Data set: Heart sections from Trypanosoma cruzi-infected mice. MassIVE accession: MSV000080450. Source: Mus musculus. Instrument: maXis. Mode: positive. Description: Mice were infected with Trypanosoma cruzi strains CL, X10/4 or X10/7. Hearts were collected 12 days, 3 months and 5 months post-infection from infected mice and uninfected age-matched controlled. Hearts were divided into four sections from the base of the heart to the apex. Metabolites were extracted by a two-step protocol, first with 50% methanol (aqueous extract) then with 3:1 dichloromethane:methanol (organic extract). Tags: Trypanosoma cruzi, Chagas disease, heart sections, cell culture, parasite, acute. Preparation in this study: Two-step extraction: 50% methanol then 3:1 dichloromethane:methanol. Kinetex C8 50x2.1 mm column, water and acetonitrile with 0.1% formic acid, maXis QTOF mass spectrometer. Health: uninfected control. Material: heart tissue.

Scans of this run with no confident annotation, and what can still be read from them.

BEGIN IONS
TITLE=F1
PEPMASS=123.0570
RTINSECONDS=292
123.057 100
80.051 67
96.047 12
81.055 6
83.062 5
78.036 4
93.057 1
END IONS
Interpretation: Mass differences fit HCN to 96.047, HNCO to 80.051. Low-mass fragments fit 80.051 C5H6N+. No confident formula. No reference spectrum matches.

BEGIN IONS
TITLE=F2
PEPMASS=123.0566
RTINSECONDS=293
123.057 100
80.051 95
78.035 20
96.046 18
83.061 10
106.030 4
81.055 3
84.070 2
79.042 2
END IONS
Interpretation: [M+H]+ of C6H6N2O, probably Nicotinamide, NC(=O)c1cccnc1. Likely class: Pyridines and derivatives.
Assigned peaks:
- m/z 78.035 C5H4N+ (loss of CH3NO)
- m/z 80.051 C5H6N+ (loss of HNCO)
- m/z 123.057 C6H7N2O+ precursor
Chance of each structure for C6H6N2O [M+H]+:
- Nicotinamide, NC(=O)c1cccnc1 (0.90)
- something else (0.10)

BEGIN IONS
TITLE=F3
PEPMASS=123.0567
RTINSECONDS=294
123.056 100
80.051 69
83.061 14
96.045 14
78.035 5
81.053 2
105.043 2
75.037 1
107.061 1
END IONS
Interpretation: Tentative composition C6H7N2O+. This scan alone may not settle the call.

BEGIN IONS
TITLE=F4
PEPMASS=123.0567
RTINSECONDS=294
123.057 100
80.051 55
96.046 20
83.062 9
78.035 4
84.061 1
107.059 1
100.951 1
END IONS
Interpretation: [M+H]+ of C6H6N2O; best candidate, uncertain: Nicotinamide, NC(=O)c1cccnc1. This scan alone may not settle the call.
Assigned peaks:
- m/z 78.035 C5H4N+ (loss of CH3NO)
- m/z 80.051 C5H6N+ (loss of HNCO)
- m/z 123.057 C6H7N2O+ precursor
Chance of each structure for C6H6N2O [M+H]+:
- Nicotinamide, NC(=O)c1cccnc1 (0.67)
- something else (0.33)

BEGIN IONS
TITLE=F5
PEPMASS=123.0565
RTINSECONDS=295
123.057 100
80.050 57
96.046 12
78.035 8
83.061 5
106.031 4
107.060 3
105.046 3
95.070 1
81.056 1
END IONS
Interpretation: [M+H]+ of C6H6N2O, probably Nicotinamide, NC(=O)c1cccnc1.
Assigned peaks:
- m/z 78.035 C5H4N+ (loss of CH3NO)
- m/z 80.050 C5H6N+ (loss of HNCO)
- m/z 96.046 C5H6NO+ (loss of HCN)
- m/z 105.046 C6H5N2+ (loss of H2O)
- m/z 123.057 C6H7N2O+ precursor
Chance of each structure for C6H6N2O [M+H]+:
- Nicotinamide, NC(=O)c1cccnc1 (0.89)
- something else (0.11)

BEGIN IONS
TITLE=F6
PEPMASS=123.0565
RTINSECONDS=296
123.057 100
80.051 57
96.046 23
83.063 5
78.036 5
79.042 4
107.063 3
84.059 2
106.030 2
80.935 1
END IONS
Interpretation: [M+H]+ of C6H6N2O, probably Nicotinamide, NC(=O)c1cccnc1. This scan alone may not settle the call.
Assigned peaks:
- m/z 80.051 C5H6N+ (loss of HNCO)
- m/z 96.046 C5H6NO+ (loss of HCN)
- m/z 123.057 C6H7N2O+ precursor
Chance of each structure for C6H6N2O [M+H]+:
- Nicotinamide, NC(=O)c1cccnc1 (0.78)
- something else (0.22)

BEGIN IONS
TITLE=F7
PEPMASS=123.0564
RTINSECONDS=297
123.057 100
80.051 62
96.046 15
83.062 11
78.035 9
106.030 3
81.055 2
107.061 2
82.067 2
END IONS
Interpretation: [M+H]+ of C6H6N2O, probably Nicotinamide, NC(=O)c1cccnc1. Likely class: Pyridines and derivatives.
Assigned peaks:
- m/z 78.035 C5H4N+ (loss of CH3NO)
- m/z 80.051 C5H6N+ (loss of HNCO)
- m/z 96.046 C5H6NO+ (loss of HCN)
- m/z 106.030 C6H4NO+ (loss of NH3)
- m/z 123.057 C6H7N2O+ precursor
Chance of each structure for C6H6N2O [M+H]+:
- Nicotinamide, NC(=O)c1cccnc1 (0.89)
- something else (0.11)

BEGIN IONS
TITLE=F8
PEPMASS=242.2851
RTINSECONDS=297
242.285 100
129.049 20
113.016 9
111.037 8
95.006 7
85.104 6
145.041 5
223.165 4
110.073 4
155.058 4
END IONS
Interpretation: Tentative composition C16H36N+. This scan alone may not settle the call.

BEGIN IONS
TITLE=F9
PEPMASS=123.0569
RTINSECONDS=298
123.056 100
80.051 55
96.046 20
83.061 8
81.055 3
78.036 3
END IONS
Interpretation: Mass differences fit HCN to 96.046, HNCO to 80.051. Low-mass fragments fit 83.061 C4H7N2+, 80.051 C5H6N+. No confident formula. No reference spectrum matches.

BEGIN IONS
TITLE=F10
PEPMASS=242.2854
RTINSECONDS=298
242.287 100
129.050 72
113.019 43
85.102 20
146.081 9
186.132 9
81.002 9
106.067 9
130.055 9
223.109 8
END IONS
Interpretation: Tentative composition C16H36N+. This scan alone may not settle the call.

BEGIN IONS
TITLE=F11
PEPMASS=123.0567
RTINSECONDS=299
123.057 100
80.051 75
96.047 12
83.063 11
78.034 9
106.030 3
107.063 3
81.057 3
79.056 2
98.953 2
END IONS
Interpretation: Mass differences fit HCN to 96.047, HNCO to 80.051, CH3NO to 78.034. Low-mass fragments fit 80.051 C5H6N+, 78.034 C5H4N+. No confident formula. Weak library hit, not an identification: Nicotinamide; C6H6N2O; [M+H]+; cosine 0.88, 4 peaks.

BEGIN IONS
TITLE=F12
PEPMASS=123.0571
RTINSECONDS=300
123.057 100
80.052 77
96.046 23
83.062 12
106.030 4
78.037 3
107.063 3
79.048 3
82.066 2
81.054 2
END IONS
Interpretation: Mass differences fit HCN to 96.046, HNCO to 80.052. Low-mass fragments fit 96.046 C5H6NO+, 83.062 C4H7N2+. No confident formula. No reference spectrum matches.

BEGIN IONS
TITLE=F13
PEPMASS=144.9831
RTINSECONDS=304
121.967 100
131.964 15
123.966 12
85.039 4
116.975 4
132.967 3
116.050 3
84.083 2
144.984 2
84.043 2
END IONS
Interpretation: Reads as inorganic or metal-containing ion.

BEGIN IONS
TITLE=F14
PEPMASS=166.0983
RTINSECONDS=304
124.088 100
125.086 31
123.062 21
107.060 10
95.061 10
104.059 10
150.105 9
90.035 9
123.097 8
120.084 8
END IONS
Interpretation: Likely formula C8H11N3O ([M+H]+, ion C8H12N3O+). This scan alone may not settle the call.
Assigned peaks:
- m/z 90.035 C6H4N+ (loss of C2H8N2O)
- m/z 95.061 C5H7N2+ (loss of C3H5NO)
- m/z 107.060 C6H7N2+ (loss of C2H5NO)
- m/z 124.088 C6H10N3+ (loss of C2H2O)
Chance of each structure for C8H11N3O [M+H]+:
- N-(2,5-dimethylpyrimidin-4-yl)acetamide, CC(=O)Nc1nc(C)ncc1C (in silico) (0.07)
- CC(=O)Nc1cnc(C)nc1C (in silico) (0.03)
- CC(=O)Nc1nc(C)cnc1C (in silico) (0.03)
- something else (0.87)

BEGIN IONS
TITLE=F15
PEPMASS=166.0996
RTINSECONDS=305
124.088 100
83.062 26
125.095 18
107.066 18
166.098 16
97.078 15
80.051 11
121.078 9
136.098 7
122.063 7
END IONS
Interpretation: Mass differences fit C2H2O to 124.088. Low-mass fragments fit 80.051 C5H6N+. No confident formula. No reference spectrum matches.

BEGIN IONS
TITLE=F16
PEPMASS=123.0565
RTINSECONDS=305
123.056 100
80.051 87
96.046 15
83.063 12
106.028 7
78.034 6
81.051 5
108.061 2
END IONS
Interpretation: [M+H]+ of C6H6N2O, probably Nicotinamide, NC(=O)c1cccnc1.
Assigned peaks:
- m/z 78.034 C5H4N+ (loss of CH3NO)
- m/z 80.051 C5H6N+ (loss of HNCO)
- m/z 96.046 C5H6NO+ (loss of HCN)
- m/z 106.028 C6H4NO+ (loss of NH3)
- m/z 123.056 C6H7N2O+ precursor
Chance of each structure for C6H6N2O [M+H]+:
- Nicotinamide, NC(=O)c1cccnc1 (0.89)
- something else (0.11)

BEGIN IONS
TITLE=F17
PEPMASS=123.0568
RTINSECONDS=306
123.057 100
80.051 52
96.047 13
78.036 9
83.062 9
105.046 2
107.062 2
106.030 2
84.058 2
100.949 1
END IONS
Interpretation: Mass differences fit HCN to 96.047, HNCO to 80.051, CH3NO to 78.036. No confident formula. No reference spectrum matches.

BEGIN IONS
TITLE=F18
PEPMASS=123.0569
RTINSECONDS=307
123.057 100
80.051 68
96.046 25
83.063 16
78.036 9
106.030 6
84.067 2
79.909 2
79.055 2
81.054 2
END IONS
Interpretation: Mass differences fit HCN to 96.046, HNCO to 80.051, CH3NO to 78.036. Low-mass fragments fit 96.046 C5H6NO+, 80.051 C5H6N+. No confident formula. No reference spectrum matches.

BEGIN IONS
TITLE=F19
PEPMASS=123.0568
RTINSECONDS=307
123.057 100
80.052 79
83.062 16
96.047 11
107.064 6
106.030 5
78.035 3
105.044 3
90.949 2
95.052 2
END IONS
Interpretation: Mass differences fit HCN to 96.047, HNCO to 80.052. Low-mass fragments fit 83.062 C4H7N2+. No confident formula. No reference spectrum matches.

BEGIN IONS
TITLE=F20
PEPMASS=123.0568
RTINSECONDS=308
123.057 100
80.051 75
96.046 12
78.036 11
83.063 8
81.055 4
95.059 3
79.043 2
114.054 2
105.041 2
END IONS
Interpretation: Mass differences fit HCN to 96.046, HNCO to 80.051, CH3NO to 78.036. Low-mass fragments fit 80.051 C5H6N+. No confident formula. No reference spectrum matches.

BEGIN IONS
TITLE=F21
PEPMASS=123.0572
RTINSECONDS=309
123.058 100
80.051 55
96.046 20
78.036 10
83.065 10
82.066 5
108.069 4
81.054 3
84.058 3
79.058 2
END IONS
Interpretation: Mass differences fit HCN to 96.046, HNCO to 80.051, CH3NO to 78.036. Low-mass fragments fit 80.051 C5H6N+. No confident formula. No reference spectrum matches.

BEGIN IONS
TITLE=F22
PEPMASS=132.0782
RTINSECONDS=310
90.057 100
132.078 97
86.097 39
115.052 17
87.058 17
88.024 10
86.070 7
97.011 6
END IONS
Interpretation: Composition C4H10N3O2+; not identified further. This scan alone may not settle the call. Much of the strong signal is not assigned to this ion.

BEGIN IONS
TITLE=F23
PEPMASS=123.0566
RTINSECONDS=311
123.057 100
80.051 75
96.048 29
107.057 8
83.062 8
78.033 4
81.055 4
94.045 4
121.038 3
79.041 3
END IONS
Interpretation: Tentative composition C6H7N2O+. This scan alone may not settle the call.

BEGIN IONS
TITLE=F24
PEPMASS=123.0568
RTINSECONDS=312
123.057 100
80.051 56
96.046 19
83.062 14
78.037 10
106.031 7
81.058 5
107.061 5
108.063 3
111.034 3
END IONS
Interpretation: Mass differences fit NH3 to 106.031, HCN to 96.046, HNCO to 80.051. Low-mass fragments fit 96.046 C5H6NO+, 83.062 C4H7N2+. No confident formula. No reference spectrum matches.

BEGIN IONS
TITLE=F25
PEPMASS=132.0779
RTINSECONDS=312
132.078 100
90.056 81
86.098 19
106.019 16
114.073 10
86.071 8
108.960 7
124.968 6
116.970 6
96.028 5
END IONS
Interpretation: [M+H]+ of C4H9N3O2, probably Creatine, CN(CC(=O)O)C(=N)N. This scan alone may not settle the call.
Assigned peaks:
- m/z 86.071 C3H8N3+ (loss of CH2O2)
- m/z 90.056 C3H8NO2+ (loss of CH2N2)
- m/z 132.078 C4H10N3O2+ precursor
Chance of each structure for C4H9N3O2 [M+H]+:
- Creatine, CN(CC(=O)O)C(=N)N (0.88)
- something else (0.12)

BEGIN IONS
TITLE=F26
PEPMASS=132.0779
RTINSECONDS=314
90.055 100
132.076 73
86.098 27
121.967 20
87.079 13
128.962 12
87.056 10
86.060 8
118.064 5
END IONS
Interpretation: [M+H]+ of C4H9N3O2, probably Creatine, CN(CC(=O)O)C(=N)N. This scan alone may not settle the call.
Assigned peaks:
- m/z 87.056 C3H7N2O+ (loss of CH3NO)
- m/z 90.055 C3H8NO2+ (loss of CH2N2)
- m/z 132.076 C4H10N3O2+ precursor
Chance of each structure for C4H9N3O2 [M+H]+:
- Creatine, CN(CC(=O)O)C(=N)N (0.78)
- something else (0.22)

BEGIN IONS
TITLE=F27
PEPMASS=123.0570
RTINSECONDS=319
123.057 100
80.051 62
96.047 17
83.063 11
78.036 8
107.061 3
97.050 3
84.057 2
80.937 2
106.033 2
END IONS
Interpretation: Mass differences fit HCN to 96.047, HNCO to 80.051, CH3NO to 78.036. Low-mass fragments fit 80.051 C5H6N+. No confident formula. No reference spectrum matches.

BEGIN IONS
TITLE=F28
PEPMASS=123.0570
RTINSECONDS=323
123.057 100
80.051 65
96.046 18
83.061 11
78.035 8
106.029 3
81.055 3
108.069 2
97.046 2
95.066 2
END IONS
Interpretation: Mass differences fit HCN to 96.046, HNCO to 80.051, CH3NO to 78.035. Low-mass fragments fit 83.061 C4H7N2+, 80.051 C5H6N+. No confident formula. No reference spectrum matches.

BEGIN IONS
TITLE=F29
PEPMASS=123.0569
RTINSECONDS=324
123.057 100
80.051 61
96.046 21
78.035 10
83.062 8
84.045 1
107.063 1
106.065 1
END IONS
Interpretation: Mass differences fit HCN to 96.046, HNCO to 80.051, CH3NO to 78.035. Low-mass fragments fit 96.046 C5H6NO+, 83.062 C4H7N2+. No confident formula. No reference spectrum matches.

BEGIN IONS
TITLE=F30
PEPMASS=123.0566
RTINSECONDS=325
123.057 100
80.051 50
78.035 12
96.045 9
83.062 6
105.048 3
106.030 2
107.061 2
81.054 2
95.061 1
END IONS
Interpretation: [M+H]+ of C6H6N2O, probably Nicotinamide, NC(=O)c1cccnc1.
Assigned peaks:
- m/z 78.035 C5H4N+ (loss of CH3NO)
- m/z 80.051 C5H6N+ (loss of HNCO)
- m/z 96.045 C5H6NO+ (loss of HCN)
- m/z 106.030 C6H4NO+ (loss of NH3)
- m/z 123.057 C6H7N2O+ precursor
Chance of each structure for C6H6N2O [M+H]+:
- Nicotinamide, NC(=O)c1cccnc1 (0.89)
- something else (0.11)

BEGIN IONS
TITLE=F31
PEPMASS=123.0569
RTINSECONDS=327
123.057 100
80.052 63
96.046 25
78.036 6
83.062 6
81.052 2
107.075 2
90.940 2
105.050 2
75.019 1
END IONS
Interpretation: Mass differences fit HCN to 96.046, HNCO to 80.052. Low-mass fragments fit 96.046 C5H6NO+. No confident formula. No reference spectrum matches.

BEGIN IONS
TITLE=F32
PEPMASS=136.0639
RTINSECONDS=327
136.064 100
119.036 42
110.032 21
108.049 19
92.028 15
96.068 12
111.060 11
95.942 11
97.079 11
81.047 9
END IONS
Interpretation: Mass differences fit NH3 to 119.036. No confident formula. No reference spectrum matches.

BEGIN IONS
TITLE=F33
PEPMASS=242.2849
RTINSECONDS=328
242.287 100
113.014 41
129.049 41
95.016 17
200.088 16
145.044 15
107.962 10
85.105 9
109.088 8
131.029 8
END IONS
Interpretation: Tentative composition C16H36N+. This scan alone may not settle the call.

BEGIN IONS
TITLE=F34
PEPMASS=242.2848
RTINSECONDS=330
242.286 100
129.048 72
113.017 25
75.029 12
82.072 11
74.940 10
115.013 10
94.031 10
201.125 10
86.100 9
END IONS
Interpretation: Tentative composition C16H36N+. Much of the strong signal is not assigned to this ion.
